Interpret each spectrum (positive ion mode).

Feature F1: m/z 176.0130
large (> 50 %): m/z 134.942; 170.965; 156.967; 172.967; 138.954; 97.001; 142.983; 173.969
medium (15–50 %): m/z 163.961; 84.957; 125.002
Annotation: Reads as inorganic or metal-containing ion. Estimated probability 0.80. RT = 5 s

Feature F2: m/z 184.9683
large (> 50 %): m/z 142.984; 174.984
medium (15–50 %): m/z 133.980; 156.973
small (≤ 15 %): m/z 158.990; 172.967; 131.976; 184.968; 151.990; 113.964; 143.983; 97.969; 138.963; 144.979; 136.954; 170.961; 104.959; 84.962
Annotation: Reads as inorganic or metal-containing ion. Estimated probability 0.80. RT = 8 s

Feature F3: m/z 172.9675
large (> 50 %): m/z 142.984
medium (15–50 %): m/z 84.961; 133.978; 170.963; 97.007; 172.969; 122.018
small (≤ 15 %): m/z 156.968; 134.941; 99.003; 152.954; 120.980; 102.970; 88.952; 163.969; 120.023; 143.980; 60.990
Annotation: Reads as inorganic or metal-containing ion. Estimated probability 0.80. RT = 9 s

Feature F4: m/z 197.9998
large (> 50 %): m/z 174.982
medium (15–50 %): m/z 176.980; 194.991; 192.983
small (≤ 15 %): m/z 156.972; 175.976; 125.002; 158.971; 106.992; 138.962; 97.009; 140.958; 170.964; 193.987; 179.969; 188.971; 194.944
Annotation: Reads as inorganic or metal-containing ion. Estimated probability 0.80. RT = 9 s

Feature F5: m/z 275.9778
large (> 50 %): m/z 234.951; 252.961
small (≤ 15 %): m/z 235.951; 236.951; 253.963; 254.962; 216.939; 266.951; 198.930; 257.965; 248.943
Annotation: Reads as inorganic or metal-containing ion. Estimated probability 0.80. RT = 10 s

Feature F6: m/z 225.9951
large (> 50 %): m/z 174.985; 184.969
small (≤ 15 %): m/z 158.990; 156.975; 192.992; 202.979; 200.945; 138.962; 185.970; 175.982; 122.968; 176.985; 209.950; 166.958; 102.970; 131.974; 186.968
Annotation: Reads as inorganic or metal-containing ion. Estimated probability 0.80. RT = 12 s

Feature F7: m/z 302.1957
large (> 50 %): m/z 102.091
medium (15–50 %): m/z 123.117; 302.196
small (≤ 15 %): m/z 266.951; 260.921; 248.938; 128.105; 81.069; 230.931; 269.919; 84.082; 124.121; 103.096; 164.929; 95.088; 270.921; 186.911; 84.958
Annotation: [M+H]+ of C15H27NO5; best candidate, uncertain: CC1(C)CC(OC(=O)CCC(=O)O)CC(C)(C)N1CCO. Estimated probability 0.62. RT = 18 s.
Structure candidates for C15H27NO5 [M+H]+, most likely first: CC1(C)CC(OC(=O)CCC(=O)O)CC(C)(C)N1CCO, p=0.62 | CCON1C(C)(C)CC(OC(=O)CCC(=O)O)CC1(C)C, p=0.05 | something else, p=0.33
Annotated peaks: 302.196 = C15H28NO5+ precursor | 123.117 = C9H15+ | 102.091 = C5H12NO+ | 84.082 = C5H10N+ | 81.069 = C6H9+

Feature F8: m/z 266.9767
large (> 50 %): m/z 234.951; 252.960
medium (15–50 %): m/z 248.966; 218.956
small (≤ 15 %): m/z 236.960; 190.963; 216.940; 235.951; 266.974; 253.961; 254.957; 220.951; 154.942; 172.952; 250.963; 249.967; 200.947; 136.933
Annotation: Reads as inorganic or metal-containing ion. Estimated probability 0.80. RT = 20 s

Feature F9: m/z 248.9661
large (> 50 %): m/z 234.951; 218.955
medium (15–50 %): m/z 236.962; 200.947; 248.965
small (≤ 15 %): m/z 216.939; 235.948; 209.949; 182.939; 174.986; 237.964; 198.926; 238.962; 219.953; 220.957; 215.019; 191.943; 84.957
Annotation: Reads as inorganic or metal-containing ion. Estimated probability 0.80. RT = 21 s

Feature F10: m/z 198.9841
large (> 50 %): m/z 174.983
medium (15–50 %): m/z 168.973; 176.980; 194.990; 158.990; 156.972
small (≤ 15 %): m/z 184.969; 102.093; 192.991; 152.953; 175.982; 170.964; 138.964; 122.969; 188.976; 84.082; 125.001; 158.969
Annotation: Reads as inorganic or metal-containing ion. Estimated probability 0.80. RT = 21 s

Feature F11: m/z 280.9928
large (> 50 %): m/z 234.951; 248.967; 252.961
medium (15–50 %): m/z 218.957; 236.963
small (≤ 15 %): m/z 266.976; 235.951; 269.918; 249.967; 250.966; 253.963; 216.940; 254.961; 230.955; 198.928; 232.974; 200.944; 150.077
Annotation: Reads as inorganic or metal-containing ion. Estimated probability 0.80. RT = 21 s

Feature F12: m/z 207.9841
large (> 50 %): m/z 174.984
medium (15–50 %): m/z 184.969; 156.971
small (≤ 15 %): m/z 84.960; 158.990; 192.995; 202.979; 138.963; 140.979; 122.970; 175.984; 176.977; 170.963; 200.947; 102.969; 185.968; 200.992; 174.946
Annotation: Reads as inorganic or metal-containing ion. Estimated probability 0.80. RT = 23 s

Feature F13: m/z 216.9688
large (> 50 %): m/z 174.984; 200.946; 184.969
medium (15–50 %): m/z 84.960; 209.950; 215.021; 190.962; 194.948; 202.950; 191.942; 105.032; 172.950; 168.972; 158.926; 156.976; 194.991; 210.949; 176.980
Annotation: Reads as inorganic or metal-containing ion. Estimated probability 0.65. RT = 26 s

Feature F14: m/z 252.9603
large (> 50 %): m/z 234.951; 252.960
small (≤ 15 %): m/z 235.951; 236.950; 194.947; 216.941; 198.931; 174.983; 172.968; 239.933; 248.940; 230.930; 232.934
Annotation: Reads as inorganic or metal-containing ion. Estimated probability 0.80. RT = 35 s

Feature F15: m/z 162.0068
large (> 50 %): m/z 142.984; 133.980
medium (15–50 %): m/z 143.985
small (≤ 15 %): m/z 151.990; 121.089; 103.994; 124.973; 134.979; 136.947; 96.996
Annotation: Reads as inorganic or metal-containing ion. Estimated probability 0.80. RT = 36 s

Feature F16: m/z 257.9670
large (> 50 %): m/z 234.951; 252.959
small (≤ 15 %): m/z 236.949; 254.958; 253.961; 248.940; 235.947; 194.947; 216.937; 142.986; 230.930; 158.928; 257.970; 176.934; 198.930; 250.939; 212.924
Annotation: Reads as inorganic or metal-containing ion. Estimated probability 0.80. RT = 37 s

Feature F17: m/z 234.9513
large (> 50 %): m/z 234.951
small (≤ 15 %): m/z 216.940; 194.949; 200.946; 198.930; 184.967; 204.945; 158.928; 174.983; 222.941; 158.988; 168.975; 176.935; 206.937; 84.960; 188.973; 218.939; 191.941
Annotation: Reads as inorganic or metal-containing ion. Estimated probability 0.80. RT = 37 s

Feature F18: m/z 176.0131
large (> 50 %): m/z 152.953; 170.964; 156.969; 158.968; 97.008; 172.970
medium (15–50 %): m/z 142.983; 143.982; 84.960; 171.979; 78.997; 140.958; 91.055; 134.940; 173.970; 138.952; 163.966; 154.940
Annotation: Reads as inorganic or metal-containing ion. Estimated probability 0.80. RT = 38 s

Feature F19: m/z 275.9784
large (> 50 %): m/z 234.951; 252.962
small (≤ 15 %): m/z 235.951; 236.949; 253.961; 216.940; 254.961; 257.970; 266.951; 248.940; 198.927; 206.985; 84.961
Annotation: Reads as inorganic or metal-containing ion. Estimated probability 0.80. RT = 41 s

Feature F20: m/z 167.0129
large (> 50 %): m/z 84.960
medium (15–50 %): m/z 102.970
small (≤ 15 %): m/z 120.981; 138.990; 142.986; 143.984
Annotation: Reads as inorganic or metal-containing ion. Estimated probability 0.80. RT = 41 s

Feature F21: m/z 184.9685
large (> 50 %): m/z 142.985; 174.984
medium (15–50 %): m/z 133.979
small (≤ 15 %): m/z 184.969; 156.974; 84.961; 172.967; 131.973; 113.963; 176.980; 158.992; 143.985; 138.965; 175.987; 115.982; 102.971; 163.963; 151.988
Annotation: Reads as inorganic or metal-containing ion. Estimated probability 0.80. RT = 42 s

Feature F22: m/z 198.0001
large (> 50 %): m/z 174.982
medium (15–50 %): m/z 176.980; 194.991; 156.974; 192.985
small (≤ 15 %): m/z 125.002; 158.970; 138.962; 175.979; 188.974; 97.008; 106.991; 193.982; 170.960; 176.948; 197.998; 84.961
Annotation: Reads as inorganic or metal-containing ion. Estimated probability 0.80. RT = 42 s

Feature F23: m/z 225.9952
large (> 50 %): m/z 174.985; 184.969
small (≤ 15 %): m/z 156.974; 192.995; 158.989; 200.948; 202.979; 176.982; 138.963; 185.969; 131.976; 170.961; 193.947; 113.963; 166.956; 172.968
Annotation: Reads as inorganic or metal-containing ion. Estimated probability 0.80. RT = 45 s

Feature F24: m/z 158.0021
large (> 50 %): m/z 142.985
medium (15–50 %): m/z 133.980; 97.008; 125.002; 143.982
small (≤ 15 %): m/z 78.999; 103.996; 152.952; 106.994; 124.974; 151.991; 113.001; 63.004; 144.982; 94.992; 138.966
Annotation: Reads as inorganic or metal-containing ion. Estimated probability 0.80. RT = 47 s

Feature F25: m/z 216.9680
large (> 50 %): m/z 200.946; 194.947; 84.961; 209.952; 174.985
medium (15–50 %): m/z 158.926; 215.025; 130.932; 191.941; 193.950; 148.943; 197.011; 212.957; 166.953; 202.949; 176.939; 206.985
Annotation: Reads as inorganic or metal-containing ion. Estimated probability 0.80. RT = 47 s

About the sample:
Source: Mus musculus
Acquired on: impact
Preparation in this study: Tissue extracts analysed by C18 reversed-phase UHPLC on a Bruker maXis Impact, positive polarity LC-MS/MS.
Sample: material: cervix; treatment: GBS colonization; method: C18 RP-UHPLC positive maXis Impact
